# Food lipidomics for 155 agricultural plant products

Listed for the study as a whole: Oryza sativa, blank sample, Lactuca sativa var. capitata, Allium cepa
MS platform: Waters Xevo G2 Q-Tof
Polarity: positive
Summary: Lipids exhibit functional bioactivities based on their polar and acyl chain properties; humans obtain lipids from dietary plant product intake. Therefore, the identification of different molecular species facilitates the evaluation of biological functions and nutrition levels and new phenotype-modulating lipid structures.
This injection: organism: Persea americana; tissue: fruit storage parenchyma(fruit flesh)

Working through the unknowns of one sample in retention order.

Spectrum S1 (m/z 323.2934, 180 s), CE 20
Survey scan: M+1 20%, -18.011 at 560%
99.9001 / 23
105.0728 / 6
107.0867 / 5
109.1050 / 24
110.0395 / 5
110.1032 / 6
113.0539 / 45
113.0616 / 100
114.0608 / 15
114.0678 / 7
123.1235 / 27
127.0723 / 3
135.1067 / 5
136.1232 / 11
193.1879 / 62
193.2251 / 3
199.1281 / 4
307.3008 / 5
Best ion formula, uncertain: C21H39O2+. A better scan would help confirm this. Some main peaks are unassigned, so the spectrum may be mixed.

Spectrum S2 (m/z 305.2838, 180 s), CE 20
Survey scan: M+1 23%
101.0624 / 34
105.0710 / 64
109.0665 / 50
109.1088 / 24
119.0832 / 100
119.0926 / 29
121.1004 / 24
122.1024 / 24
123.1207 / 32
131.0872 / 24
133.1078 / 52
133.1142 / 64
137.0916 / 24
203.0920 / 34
Best ion formula, uncertain: C21H37O+. A better scan would help confirm this. Some main peaks are unassigned, so the spectrum may be mixed.

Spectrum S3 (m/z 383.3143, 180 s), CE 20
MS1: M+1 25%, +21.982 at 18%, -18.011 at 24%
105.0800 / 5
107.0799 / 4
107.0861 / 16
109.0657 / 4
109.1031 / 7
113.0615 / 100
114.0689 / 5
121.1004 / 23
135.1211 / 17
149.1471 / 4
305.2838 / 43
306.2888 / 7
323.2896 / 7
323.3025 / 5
Best ion formula, uncertain: C23H43O4+. This ion alone may not settle the call. Some main peaks are unassigned, so the spectrum may be mixed.

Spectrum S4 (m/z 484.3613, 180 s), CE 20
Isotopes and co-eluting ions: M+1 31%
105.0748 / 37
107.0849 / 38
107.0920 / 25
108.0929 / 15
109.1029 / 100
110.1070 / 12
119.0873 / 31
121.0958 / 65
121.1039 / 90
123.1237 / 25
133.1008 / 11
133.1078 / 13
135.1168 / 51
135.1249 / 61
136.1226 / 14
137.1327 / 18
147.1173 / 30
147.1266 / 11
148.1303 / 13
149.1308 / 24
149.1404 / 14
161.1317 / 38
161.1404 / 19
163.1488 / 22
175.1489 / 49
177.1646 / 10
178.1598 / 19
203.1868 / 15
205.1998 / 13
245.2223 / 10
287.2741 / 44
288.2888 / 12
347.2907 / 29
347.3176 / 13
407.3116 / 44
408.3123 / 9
Best ion formula, uncertain: C27H50NO6+. Some main peaks are unassigned, so the spectrum may be mixed.

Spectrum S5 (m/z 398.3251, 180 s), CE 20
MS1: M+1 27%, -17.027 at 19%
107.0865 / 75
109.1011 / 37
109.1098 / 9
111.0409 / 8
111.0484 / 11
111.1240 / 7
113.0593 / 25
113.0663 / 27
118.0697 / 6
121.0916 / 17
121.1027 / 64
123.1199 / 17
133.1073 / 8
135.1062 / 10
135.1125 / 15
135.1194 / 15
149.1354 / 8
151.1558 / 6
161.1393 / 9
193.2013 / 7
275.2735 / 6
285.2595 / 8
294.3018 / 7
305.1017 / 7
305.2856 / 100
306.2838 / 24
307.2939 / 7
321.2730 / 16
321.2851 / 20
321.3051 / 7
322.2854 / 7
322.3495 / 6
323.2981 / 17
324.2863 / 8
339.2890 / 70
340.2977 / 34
Best ion formula, uncertain: C23H44NO4+.
Peak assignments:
107.0865: C8H11+
109.1011: C8H13+
113.0593: C6H9O2+
275.2735: C20H35+
285.2595: C21H33+
305.2856: C21H37O+ (loss of C2H7NO3)
339.2890: C21H39O3+ (loss of C2H5NO)

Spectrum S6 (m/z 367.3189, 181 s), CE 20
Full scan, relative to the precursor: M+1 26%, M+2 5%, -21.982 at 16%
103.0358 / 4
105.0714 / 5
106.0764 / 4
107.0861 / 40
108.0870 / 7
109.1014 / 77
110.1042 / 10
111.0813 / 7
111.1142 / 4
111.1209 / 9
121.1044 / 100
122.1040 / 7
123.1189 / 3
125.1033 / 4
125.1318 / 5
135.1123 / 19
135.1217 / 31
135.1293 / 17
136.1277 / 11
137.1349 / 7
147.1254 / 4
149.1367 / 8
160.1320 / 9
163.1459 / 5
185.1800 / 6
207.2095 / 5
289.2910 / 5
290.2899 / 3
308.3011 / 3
Best ion formula, uncertain: C23H43O3+. Some main peaks are unassigned, so the spectrum may be mixed.

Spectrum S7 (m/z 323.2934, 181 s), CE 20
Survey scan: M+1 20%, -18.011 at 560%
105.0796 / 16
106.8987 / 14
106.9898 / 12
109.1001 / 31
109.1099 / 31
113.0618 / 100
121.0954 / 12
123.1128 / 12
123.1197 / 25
Best ion formula, uncertain: C21H39O2+. A better scan would help confirm this. Some main peaks are unassigned, so the spectrum may be mixed.

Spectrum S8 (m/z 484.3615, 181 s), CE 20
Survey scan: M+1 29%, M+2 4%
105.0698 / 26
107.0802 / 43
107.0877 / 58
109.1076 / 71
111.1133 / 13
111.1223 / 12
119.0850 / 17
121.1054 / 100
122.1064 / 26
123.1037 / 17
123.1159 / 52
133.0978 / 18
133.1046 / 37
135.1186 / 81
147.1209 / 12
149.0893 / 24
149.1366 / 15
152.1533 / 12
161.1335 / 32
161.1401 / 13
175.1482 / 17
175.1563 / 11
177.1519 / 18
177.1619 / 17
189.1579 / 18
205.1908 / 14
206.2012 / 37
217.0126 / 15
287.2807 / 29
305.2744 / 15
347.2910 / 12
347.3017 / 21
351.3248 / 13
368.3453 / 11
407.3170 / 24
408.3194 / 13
Best ion formula, uncertain: C27H50NO6+. Some main peaks are unassigned, so the spectrum may be mixed.
